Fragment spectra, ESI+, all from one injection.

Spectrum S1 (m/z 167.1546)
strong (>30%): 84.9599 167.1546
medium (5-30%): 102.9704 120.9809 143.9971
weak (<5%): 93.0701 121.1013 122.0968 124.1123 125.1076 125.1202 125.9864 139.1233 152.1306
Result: Ion formula probably C10H19N2+. The call may need more than this one scan. Some main peaks are unassigned, so the spectrum may be mixed. Elutes at 421 s.

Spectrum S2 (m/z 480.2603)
strong (>30%): 93.0700 [C7H9+] 121.1013 149.0963 [C10H13O+] 278.1389 [C15H20NO4+]
medium (5-30%): 84.0445 [C4H6NO+] 114.0551 [C5H8NO2+] 121.0650 [C8H9O+] 130.0501 [C5H8NO3+] 131.0857 [C10H11+] 133.1017 [C10H13+] 137.0961 142.0499 [C6H8NO3+] 161.0963 [C11H13O+] 232.1340 [C14H18NO2+] 250.1445 [C14H20NO3+] 290.1398 [C16H20NO4+] 296.1499 [C15H22NO5+] 462.2493 [C25H36NO7+]
Result: Ion formula probably C25H38NO8+. Elutes at 421 s.

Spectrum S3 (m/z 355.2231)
strong (>30%): 128.0707 [C6H10NO2+] 144.0657 [C6H10NO3+] 149.0963 [C10H13O+] 156.0657 [C7H10NO3+] 292.1546 [C16H22NO4+]
medium (5-30%): 84.0446 [C4H6NO+] 93.0701 [C7H9+] 98.0602 [C5H8NO+] 121.0649 [C8H9O+] 121.1014 131.0857 [C10H11+] 198.0760 [C9H12NO4+] 274.1443 [C16H20NO3+] 278.1389 [C15H20NO4+] 310.1657 [C16H24NO5+]
weak (<5%): 107.0857 137.0962 142.0501
Result: Ion C18H31N2O5+, likely [M+H]+ of C18H30N2O5; structure open. Elutes at 408 s.

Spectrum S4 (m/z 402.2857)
strong (>30%): 125.0963 [C8H13O+] 137.0962 155.1068 [C9H15O2+]
medium (5-30%): 93.0701 [C7H9+] 109.1014 [C8H13+] 119.0856 [C9H11+] 173.1173 [C9H17O3+]
weak (<5%): 80.9479 81.0705 95.0855 107.0859 109.0646 121.1013 123.0806 126.9996 129.0909 202.8617 339.2129
Result: Ion C21H40NO6+, likely [M+NH4]+ of C21H36O6; structure open. Elutes at 411 s.

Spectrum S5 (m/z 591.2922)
strong (>30%): 84.0446 [C4H6NO+] 93.0700 [C7H9+] 121.1013 149.0963 [C10H13O+] 232.1336 [C14H18NO2+] 241.0821 [C10H13N2O5+] 361.1762 [C19H25N2O5+] 389.1713 [C20H25N2O6+]
medium (5-30%): 130.0502 [C5H8NO3+] 131.0856 [C10H11+] 133.1013 [C10H13+] 161.0966 [C11H13O+] 167.0815 [C8H11N2O2+] 195.0766 [C9H11N2O3+] 213.0870 [C9H13N2O4+] 225.0874 [C10H13N2O4+] 259.0927 [C10H15N2O6+] 407.1813 [C20H27N2O7+]
Result: Ion formula probably C30H43N2O10+. Elutes at 412 s.

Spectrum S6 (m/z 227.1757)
strong (>30%): 90.9768 100.1122 [C6H14N+] 209.1654 [C12H21N2O+] 227.1758 [C12H23N2O2+ precursor]
medium (5-30%): 83.0857 [C6H11+] 123.0805 [C8H11O+]
weak (<5%): 81.0700 85.0654 93.0699 95.0857 97.0652 99.0804 117.1391 121.1014 139.0865 151.1129 158.9648 209.1163
Result: Tentatively 1,8-diazacyclotetradecane-2,7-dione, O=C1CCCCC(=O)NCCCCCCN1 (C12H22N2O2, [M+H]+). Elutes at 408 s.
Structure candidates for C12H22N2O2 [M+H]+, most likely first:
- 0.51 1,8-diazacyclotetradecane-2,7-dione, O=C1CCCCC(=O)NCCCCCCN1
- 0.49 none of these

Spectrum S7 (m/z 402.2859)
strong (>30%): 93.0700 [C7H9+] 109.1014 [C8H13+] 121.1014 137.0961 149.0964 [C10H13O+] 155.1067 [C9H15O2+] 295.1908 339.2168 [C19H31O5+]
medium (5-30%): 80.9480 95.0858 [C7H11+] 107.0857 [C8H11+] 111.0805 [C7H11O+] 125.0965 [C8H13O+] 129.0911 [C7H13O2+] 167.1068 [C10H15O2+] 173.1176 [C9H17O3+] 309.2061 [C18H29O4+] 321.2071 [C19H29O4+]
Result: Ion C21H40NO6+, likely [M+NH4]+ of C21H36O6; structure open. This scan alone may not settle the call. Elutes at 419 s.

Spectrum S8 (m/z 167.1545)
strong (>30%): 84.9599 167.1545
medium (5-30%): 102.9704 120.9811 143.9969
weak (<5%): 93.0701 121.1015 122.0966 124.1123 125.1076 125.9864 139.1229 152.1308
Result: Ion formula probably C10H19N2+. The call may need more than this one scan. Some main peaks are unassigned, so the spectrum may be mixed. Elutes at 410 s.

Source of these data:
Acquired on: Q Exactive
Sample metadata: method: Q Exactive; run type: standard; material: 7'-COOH-L-NGG
Data set: 220420 PcuspJA EnvMetabOrbi
Keywords: Ocean
Repository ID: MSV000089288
